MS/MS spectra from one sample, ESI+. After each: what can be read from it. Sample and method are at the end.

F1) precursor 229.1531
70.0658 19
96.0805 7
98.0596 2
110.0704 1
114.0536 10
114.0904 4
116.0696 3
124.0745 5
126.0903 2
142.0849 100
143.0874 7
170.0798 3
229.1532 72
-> Tentatively Tmap, CC(C(=O)N1CCCC1C(=O)[O-])[N+](C)(C)C (C11H21N2O3, [M]+). Retention 0.4 min.
Candidates, with the chance of each: Tmap, CC(C(=O)N1CCCC1C(=O)[O-])[N+](C)(C)C as [M]+: 0.69; C[N+](C)(C)CCC(=O)N1CCCC1C(=O)O as [M]+ (in silico): 0.03; other: 0.28
Peak formulas, by exact mass: 70.0658 = C4H8N+; 96.0805 = C6H10N+; 114.0536 = C5H8NO2+; 124.0745 = C7H10NO+; 142.0849 = C7H12NO2+ loss of C4H9NO; 229.1532 = C11H21N2O3+ (precursor)

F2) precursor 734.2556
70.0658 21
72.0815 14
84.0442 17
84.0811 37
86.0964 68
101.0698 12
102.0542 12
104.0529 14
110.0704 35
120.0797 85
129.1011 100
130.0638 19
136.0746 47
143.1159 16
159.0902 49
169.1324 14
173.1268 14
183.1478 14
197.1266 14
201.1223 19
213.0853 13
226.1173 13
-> By mass alone: 159.0902 C10H11N2+, 130.0638 C9H8N+, 102.0542 C4H8NO2+, 101.0698 C4H9N2O+, 86.0964 C5H12N+, 84.0811 C5H10N+, 84.0442 C4H6NO+, 72.0815 C4H10N+, 70.0658 C4H8N+. No confident formula. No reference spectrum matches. Retention 4.9 min.

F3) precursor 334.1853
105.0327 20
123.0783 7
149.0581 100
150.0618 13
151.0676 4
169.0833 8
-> No confident formula. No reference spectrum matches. Retention 5.2 min.

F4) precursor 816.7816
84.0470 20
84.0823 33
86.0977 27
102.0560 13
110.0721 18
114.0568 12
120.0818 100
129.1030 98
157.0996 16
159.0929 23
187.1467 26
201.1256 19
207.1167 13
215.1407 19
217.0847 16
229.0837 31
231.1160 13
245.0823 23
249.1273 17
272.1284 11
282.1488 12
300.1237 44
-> By mass alone: 157.0996 C12H13+. No confident formula. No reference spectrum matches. Retention 4.3 min.

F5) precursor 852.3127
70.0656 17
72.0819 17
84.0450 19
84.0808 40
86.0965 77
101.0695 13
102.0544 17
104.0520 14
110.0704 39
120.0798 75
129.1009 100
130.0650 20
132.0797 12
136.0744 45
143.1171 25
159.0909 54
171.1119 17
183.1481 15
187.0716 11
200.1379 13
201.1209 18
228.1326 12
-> By mass alone: 132.0797 C9H10N+, 130.0650 C9H8N+, 102.0544 C4H8NO2+, 101.0695 C4H9N2O+, 86.0965 C5H12N+, 84.0808 C5H10N+, 84.0450 C4H6NO+, 70.0656 C4H8N+. No confident formula. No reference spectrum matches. Retention 5.1 min.

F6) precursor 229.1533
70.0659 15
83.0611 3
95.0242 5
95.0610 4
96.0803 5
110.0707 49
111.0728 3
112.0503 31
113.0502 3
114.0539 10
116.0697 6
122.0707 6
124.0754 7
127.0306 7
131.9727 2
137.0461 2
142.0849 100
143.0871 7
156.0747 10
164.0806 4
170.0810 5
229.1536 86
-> Likely Tmap, CC(C(=O)N1CCCC1C(=O)[O-])[N+](C)(C)C (C11H21N2O3, [M]+). Retention 0.3 min.
Candidates for C11H20N2O3 [M]+, with the chance of each: Tmap, CC(C(=O)N1CCCC1C(=O)[O-])[N+](C)(C)C: 0.75; other: 0.25
Peak formulas, by exact mass: 95.0242 = C4H3N2O+; 96.0803 = C6H10N+; 116.0697 = C5H10NO2+; 124.0754 = C7H10NO+; 142.0849 = C7H12NO2+ loss of C4H9NO; 170.0810 = C8H12NO3+ loss of C3H9N; 229.1536 = C11H21N2O3+ (precursor)

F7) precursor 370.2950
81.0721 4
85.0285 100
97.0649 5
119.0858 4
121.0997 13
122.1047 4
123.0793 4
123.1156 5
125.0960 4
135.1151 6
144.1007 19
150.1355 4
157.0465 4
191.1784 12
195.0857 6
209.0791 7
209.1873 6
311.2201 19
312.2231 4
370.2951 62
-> A weak lead: CAR 14:1, C21H40NO4, [M]+. Retention 5.8 min.
Peak formulas, by exact mass: 85.0285 = C4H5O2+; 97.0649 = C6H9O+; 121.0997 = C9H13+; 123.1156 = C9H15+; 125.0960 = C8H13O+; 135.1151 = C10H15+; 144.1007 = C7H14NO2+; 191.1784 = C14H23+; 209.1873 = C14H25O+; 311.2201 = C18H31O4+ loss of C3H9N; 370.2951 = C21H40NO4+ (precursor)

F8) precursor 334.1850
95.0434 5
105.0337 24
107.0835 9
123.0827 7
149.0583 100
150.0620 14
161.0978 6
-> No confident formula. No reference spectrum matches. Retention 5.8 min.

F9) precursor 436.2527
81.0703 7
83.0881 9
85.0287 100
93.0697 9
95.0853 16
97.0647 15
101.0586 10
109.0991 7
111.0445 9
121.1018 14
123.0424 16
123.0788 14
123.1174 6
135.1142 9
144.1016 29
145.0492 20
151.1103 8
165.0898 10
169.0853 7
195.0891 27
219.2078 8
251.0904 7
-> By mass alone: 144.1016 C7H14NO2+, 111.0445 C6H7O2+, 97.0647 C6H9O+, 95.0853 C7H11+, 93.0697 C7H9+, 85.0287 C4H5O2+, 81.0703 C6H9+. No confident formula. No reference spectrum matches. Retention 5.9 min.

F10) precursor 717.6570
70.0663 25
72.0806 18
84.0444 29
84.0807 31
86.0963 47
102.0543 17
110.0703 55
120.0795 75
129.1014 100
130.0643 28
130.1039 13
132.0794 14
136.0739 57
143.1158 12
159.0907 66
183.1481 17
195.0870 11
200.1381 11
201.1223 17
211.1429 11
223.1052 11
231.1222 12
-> By mass alone: 132.0794 C9H10N+, 130.0643 C9H8N+, 102.0543 C4H8NO2+, 86.0963 C5H12N+, 84.0807 C5H10N+, 84.0444 C4H6NO+, 72.0806 C4H10N+. No confident formula. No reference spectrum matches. Retention 5.1 min.

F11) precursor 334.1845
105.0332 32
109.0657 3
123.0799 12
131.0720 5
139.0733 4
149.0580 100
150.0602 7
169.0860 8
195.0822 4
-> No confident formula. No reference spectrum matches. Retention 5.1 min.

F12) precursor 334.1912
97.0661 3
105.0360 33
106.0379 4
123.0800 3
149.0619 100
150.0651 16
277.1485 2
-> Ranked ion formulas (unconfirmed): C18H28N3OS+ 0.15. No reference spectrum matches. Retention 3.8 min.

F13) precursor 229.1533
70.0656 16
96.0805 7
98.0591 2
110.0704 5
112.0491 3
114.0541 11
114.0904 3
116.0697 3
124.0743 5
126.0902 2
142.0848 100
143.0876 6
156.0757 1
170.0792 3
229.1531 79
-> Tentatively Tmap, CC(C(=O)N1CCCC1C(=O)[O-])[N+](C)(C)C (C11H21N2O3, [M]+). Retention 0.3 min.
Candidates, with the chance of each: Tmap, CC(C(=O)N1CCCC1C(=O)[O-])[N+](C)(C)C as [M]+: 0.68; C[N+](C)(C)CCC(=O)N1CCCC1C(=O)O as [M]+ (in silico): 0.03; other: 0.29
Peak formulas, by exact mass: 70.0656 = C4H8N+; 96.0805 = C6H10N+; 114.0541 = C5H8NO2+; 124.0743 = C7H10NO+; 142.0848 = C7H12NO2+ loss of C4H9NO; 229.1531 = C11H21N2O3+ (precursor)

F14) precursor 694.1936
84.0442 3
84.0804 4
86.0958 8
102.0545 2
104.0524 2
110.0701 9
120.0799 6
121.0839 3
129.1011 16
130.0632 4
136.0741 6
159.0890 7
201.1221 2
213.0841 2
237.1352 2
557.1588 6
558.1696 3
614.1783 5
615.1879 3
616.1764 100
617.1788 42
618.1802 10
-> By mass alone: 86.0958 C5H12N+. No confident formula. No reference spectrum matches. Retention 5.6 min.

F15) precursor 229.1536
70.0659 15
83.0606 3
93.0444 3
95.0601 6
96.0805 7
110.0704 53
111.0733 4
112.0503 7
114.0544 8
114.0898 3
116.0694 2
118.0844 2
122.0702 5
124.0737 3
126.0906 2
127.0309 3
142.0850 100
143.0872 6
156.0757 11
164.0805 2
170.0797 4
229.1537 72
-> Likely Tmap, CC(C(=O)N1CCCC1C(=O)[O-])[N+](C)(C)C (C11H21N2O3, [M]+). Retention 0.3 min.
Candidates for C11H20N2O3 [M]+, with the chance of each: Tmap, CC(C(=O)N1CCCC1C(=O)[O-])[N+](C)(C)C: 0.77; other: 0.23
Peak formulas, by exact mass: 70.0659 = C4H8N+ pyrrolinium (proline/pyrrolidine immonium); 95.0601 = C5H7N2+; 96.0805 = C6H10N+; 114.0544 = C5H8NO2+; 142.0850 = C7H12NO2+ loss of C4H9NO; 229.1537 = C11H21N2O3+ (precursor)

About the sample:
Source: Rattus sp.
MS platform: maXis
Preparation in this study: C18 reversed-phase UHPLC with Bruker maXis Impact, positive polarity LC-MS/MS.
Material: pelvic floor muscle
Extract: dilution 1X
Data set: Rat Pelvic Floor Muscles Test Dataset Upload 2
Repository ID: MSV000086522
